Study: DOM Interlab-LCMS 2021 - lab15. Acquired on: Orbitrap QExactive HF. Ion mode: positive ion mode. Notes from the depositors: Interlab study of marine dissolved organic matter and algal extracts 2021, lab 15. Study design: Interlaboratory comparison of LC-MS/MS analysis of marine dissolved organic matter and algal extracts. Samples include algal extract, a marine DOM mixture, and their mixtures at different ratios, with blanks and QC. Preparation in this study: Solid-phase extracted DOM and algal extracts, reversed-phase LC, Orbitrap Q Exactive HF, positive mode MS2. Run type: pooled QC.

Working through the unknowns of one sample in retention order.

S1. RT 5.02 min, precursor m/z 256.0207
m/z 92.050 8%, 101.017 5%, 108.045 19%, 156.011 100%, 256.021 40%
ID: [M+H]+ of C9H9N3O2S2; best candidate, uncertain: Sulfathiazole, Nc1ccc(S(=O)(=O)Nc2nccs2)cc1. Likely class: Benzene and substituted derivatives. Confidence 0.69.
Annotated peaks: m/z 92.050 C6H6N+ (C3H4N2O2S2 lost); m/z 101.017 C3H5N2S+ (C6H5NO2S lost); m/z 108.045 C6H6NO+ (C3H4N2OS2 lost); m/z 156.011 C6H6NO2S+ (C3H4N2S lost); m/z 256.021 C9H10N3O2S2+ precursor
Structure candidates for C9H9N3O2S2 [M+H]+, most likely first: 69% Sulfathiazole, Nc1ccc(S(=O)(=O)Nc2nccs2)cc1; 31% not listed

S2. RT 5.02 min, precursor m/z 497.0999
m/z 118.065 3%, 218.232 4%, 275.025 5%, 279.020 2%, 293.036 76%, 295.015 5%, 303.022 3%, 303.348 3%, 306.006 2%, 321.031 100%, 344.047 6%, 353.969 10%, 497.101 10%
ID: Ranked ion formulas (unconfirmed): C15H21N4O15+, score 0.21.

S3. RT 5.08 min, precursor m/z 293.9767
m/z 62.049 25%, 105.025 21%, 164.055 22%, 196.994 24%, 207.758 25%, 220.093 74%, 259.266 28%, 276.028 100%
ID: The ion is C9H9KN3O2S2+. Another ion of the same compound would help confirm this.

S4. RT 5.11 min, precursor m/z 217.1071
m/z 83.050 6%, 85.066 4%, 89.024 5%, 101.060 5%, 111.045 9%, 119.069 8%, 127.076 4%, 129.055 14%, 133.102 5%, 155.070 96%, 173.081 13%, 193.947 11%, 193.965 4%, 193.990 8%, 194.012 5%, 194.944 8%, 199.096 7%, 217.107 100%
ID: Ion C10H17O5+, likely [M+H]+ of C10H16O5; structure open. Confidence 0.84.
Annotated peaks: m/z 83.050 C5H7O+ (C5H10O4 lost); m/z 85.066 C5H9O+ (C5H8O4 lost); m/z 89.024 C3H5O3+ (C7H12O2 lost); m/z 101.060 C5H9O2+ (C5H8O3 lost); m/z 111.045 C6H7O2+ (C4H10O3 lost); m/z 127.076 C7H11O2+ (C3H6O3 lost); m/z 129.055 C6H9O3+ (C4H8O2 lost); m/z 155.070 C8H11O3+ (C2H6O2 lost); m/z 173.081 C8H13O4+ (C2H4O lost); m/z 199.096 C10H15O4+ (H2O lost); m/z 217.107 C10H17O5+ precursor
Structure candidates, most likely first: 30% Lactone G (AA-DEG), O=C1CCCCC(=O)OCCOCCO1 as [M+H]+; 20% bis(2-hydroxyethyl) hexanedioate, O=C(CCCCC(=O)OCCO)OCCO as [M+H-H2O]+; 50% not listed

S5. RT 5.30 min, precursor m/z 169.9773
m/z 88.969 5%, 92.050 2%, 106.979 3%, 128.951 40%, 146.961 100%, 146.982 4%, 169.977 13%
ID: Reads as inorganic or metal-containing ion. Confidence 0.80.

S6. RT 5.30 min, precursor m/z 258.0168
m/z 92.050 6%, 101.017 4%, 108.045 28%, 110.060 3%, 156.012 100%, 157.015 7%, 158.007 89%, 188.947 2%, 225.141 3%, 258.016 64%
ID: Fragments with one fitting formula: 108.045 C6H6NO+, 92.050 C6H6N+.

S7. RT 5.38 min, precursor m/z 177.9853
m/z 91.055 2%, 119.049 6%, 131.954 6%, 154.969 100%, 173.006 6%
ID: Reads as inorganic or metal-containing ion. Confidence 0.80.

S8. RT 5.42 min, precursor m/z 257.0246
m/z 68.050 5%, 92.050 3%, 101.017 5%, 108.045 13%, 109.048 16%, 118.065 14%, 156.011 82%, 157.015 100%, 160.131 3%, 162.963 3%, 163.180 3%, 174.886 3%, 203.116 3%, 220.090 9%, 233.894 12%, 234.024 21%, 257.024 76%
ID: Fragments with one fitting formula: 118.065 C8H8N+, 108.045 C6H6NO+, 68.050 C4H6N+.

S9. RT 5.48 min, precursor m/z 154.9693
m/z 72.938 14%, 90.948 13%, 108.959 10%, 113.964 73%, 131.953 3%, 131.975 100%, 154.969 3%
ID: Reads as inorganic or metal-containing ion. Confidence 0.80.

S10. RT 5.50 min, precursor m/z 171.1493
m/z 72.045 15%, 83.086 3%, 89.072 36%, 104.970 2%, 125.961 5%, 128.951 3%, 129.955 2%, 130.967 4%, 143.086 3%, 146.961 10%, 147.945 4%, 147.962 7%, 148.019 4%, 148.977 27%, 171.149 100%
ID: [M+H]+ of C9H18N2O; best candidate, uncertain: 3-Cyclohexyl-1,1-dimethylurea, CN(C)C(=O)NC1CCCCC1.

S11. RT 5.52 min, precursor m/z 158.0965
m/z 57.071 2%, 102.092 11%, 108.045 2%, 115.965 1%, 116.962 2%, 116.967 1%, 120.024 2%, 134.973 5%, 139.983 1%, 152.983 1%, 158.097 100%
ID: Fragments with one fitting formula: 57.071 C4H9+.

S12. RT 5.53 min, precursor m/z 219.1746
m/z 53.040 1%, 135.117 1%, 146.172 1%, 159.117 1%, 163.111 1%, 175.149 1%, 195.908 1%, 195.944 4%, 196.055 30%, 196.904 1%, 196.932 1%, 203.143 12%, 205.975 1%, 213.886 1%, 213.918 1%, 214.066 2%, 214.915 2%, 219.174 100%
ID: Ion formula probably C15H23O+.

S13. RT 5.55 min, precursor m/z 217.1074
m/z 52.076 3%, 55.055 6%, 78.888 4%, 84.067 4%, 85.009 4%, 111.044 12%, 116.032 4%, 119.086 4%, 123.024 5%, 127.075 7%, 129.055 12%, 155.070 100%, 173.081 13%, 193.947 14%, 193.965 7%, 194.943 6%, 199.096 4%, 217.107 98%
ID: Ion C10H17O5+, likely [M+H]+ of C10H16O5; structure open. Confidence 0.83.
Annotated peaks: m/z 55.055 C4H7+ (C6H10O5 lost); m/z 111.044 C6H7O2+ (C4H10O3 lost); m/z 119.086 C9H11+ (CH6O5 lost); m/z 127.075 C7H11O2+ (C3H6O3 lost); m/z 129.055 C6H9O3+ (C4H8O2 lost); m/z 155.070 C8H11O3+ (C2H6O2 lost); m/z 173.081 C8H13O4+ (C2H4O lost); m/z 217.107 C10H17O5+ precursor
Structure candidates, most likely first: 30% Lactone G (AA-DEG), O=C1CCCCC(=O)OCCOCCO1 as [M+H]+; 20% bis(2-hydroxyethyl) hexanedioate, O=C(CCCCC(=O)OCCO)OCCO as [M+H-H2O]+; 50% not listed

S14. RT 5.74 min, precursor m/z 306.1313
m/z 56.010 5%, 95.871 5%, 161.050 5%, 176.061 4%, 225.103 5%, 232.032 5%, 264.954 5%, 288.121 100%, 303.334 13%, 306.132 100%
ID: Ion formula probably C14H21NNaO5+. Confidence 0.50.
Annotated peaks: m/z 288.121 C14H19NNaO4+ (H2O lost); m/z 306.132 C14H21NNaO5+ precursor

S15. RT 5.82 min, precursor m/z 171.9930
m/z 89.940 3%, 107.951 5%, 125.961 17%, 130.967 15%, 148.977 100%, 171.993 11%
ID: Reads as inorganic or metal-containing ion. Confidence 0.80.

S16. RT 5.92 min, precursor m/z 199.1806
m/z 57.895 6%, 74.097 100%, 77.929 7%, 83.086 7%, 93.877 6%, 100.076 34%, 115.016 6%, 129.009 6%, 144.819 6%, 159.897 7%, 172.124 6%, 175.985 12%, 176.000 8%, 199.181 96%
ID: Ion C11H23N2O+, likely [M+H]+ of C11H22N2O; structure open. This scan alone may not settle the call. Confidence 0.78.
Annotated peaks: m/z 74.097 C4H12N+ (C7H11NO lost); m/z 83.086 C6H11+ (C5H12N2O lost); m/z 100.076 C5H10NO+ (C6H13N lost); m/z 199.181 C11H23N2O+ precursor
Structure candidates for C11H22N2O [M+H]+, most likely first: 12% 3-cyclohexyl-1,1-diethylurea, CCN(CC)C(=O)NC1CCCCC1; 88% not listed

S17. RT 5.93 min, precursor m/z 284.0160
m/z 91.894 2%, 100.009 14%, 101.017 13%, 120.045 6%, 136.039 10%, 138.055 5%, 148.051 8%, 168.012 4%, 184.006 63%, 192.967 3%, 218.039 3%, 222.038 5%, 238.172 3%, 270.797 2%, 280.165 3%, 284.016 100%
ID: [M+H]+ of C10H9N3O3S2, probably N-[4-(1,3-thiazol-2-ylsulfamoyl)phenyl]formamide, O=CNc1ccc(S(=O)(=O)Nc2nccs2)cc1. Confidence 0.74.
Annotated peaks: m/z 101.017 C3H5N2S+ (C7H5NO3S lost); m/z 120.045 C7H6NO+ (piece *c1ccc(NC=O)cc1); m/z 136.039 C7H6NO2+ (C3H4N2OS2 lost); m/z 138.055 C7H8NO2+ (C3H2N2OS2 lost); m/z 148.051 C7H6N3O+ (C3H4O2S2 lost); m/z 168.012 C7H6NO2S+ (C3H4N2OS lost); m/z 184.006 C7H6NO3S+ (piece *S(=O)(=O)c1ccc(NC=O)cc1); m/z 218.039 C10H8N3OS+ (H2O2S lost); m/z 284.016 C10H10N3O3S2+ precursor
Structure candidates for C10H9N3O3S2 [M+H]+, most likely first: 74% N-[4-(1,3-thiazol-2-ylsulfamoyl)phenyl]formamide, O=CNc1ccc(S(=O)(=O)Nc2nccs2)cc1; 26% not listed

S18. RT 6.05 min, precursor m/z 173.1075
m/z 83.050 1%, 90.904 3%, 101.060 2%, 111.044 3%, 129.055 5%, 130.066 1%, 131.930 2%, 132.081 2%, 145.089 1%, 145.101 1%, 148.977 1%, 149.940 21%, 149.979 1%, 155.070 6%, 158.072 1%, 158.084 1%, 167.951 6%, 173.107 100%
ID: Fragments with one fitting formula: 132.081 C9H10N+.

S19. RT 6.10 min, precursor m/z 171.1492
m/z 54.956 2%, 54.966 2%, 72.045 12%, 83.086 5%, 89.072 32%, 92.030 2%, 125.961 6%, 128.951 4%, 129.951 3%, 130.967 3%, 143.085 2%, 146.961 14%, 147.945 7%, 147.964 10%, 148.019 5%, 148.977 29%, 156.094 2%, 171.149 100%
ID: [M+H]+ of C9H18N2O; best candidate, uncertain: 3-Cyclohexyl-1,1-dimethylurea, CN(C)C(=O)NC1CCCCC1.

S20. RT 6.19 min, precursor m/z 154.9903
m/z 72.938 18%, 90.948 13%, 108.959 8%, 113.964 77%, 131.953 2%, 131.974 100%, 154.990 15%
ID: Reads as inorganic or metal-containing ion. Confidence 0.80.

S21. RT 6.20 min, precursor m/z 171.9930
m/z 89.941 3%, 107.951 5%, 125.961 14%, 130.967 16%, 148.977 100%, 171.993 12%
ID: Reads as inorganic or metal-containing ion. Confidence 0.80.

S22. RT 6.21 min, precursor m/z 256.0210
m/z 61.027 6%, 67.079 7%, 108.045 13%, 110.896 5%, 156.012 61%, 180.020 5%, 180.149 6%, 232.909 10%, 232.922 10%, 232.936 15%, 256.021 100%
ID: [M+H]+ of C9H9N3O2S2, probably Sulfathiazole, Nc1ccc(S(=O)(=O)Nc2nccs2)cc1. Confidence 0.72.
Annotated peaks: m/z 108.045 C6H6NO+ (C3H4N2OS2 lost); m/z 156.012 C6H6NO2S+ (piece *S(=O)(=O)c1ccc(N)cc1); m/z 256.021 C9H10N3O2S2+ precursor
Structure candidates for C9H9N3O2S2 [M+H]+, most likely first: 72% Sulfathiazole, Nc1ccc(S(=O)(=O)Nc2nccs2)cc1; 11% thiazosulfone, Nc1ccc(S(=O)(=O)c2cnc(N)s2)cc1; 17% not listed

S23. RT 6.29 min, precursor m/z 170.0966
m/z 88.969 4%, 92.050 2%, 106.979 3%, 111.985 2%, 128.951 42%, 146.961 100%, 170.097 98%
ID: Ion formula probably C12H12N+. Some main peaks are unassigned, so the spectrum may be mixed.

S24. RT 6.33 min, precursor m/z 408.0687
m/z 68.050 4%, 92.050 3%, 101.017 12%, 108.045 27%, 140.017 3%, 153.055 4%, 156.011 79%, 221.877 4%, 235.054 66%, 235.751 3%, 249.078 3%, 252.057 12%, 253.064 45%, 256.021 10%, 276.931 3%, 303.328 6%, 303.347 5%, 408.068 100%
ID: Ion formula probably C17H18N3O5S2+. Confidence 0.66.
Annotated peaks: m/z 68.050 C4H6N+; m/z 101.017 C3H5N2S+; m/z 108.045 C6H6NO+; m/z 153.055 C8H9O3+; m/z 156.011 C6H6NO2S+; m/z 235.054 C11H11N2O2S+ (C6H7NO3S lost); m/z 252.057 C11H12N2O3S+•; m/z 256.021 C9H10N3O2S2+ (C8H8O3 lost); m/z 408.068 C17H18N3O5S2+ precursor

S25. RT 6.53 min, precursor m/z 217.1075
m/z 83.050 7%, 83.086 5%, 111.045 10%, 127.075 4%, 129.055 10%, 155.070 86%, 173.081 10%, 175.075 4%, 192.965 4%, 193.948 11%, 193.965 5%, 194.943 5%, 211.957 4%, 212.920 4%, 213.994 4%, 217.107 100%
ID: Ion C10H17O5+, likely [M+H]+ of C10H16O5; structure open. Confidence 0.84.
Annotated peaks: m/z 83.050 C5H7O+ (C5H10O4 lost); m/z 83.086 C6H11+ (C4H6O5 lost); m/z 111.045 C6H7O2+ (C4H10O3 lost); m/z 127.075 C7H11O2+ (C3H6O3 lost); m/z 129.055 C6H9O3+ (C4H8O2 lost); m/z 155.070 C8H11O3+ (C2H6O2 lost); m/z 173.081 C8H13O4+ (C2H4O lost); m/z 217.107 C10H17O5+ precursor
Structure candidates, most likely first: 30% Lactone G (AA-DEG), O=C1CCCCC(=O)OCCOCCO1 as [M+H]+; 20% bis(2-hydroxyethyl) hexanedioate, O=C(CCCCC(=O)OCCO)OCCO as [M+H-H2O]+; 50% not listed
